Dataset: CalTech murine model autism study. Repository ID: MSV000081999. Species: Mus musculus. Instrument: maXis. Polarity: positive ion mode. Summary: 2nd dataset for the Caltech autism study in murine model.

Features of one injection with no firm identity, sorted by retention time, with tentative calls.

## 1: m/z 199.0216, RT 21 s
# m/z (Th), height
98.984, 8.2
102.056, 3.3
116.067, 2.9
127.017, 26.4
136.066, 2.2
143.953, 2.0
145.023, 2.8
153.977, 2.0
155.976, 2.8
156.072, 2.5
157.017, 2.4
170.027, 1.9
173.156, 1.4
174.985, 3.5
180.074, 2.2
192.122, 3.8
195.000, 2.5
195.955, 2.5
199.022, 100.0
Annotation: Tentative composition C6H8NaO6+. This ion alone may not settle the call.

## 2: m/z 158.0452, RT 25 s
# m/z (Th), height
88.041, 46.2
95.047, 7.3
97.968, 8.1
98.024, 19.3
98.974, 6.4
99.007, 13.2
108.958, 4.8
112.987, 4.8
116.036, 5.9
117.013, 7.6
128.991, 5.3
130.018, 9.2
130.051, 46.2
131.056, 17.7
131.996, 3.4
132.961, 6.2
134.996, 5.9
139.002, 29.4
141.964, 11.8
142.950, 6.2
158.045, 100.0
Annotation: Losses from the precursor: CO to 130.051, C2H7N to 112.987, C2H4O2 to 98.024. Tentative composition C6H8NO4+.

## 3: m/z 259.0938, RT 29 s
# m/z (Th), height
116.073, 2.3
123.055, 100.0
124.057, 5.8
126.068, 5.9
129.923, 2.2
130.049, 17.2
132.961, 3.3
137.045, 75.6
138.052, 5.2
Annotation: Fragments with one fitting formula: 130.049 C5H8NO3+.
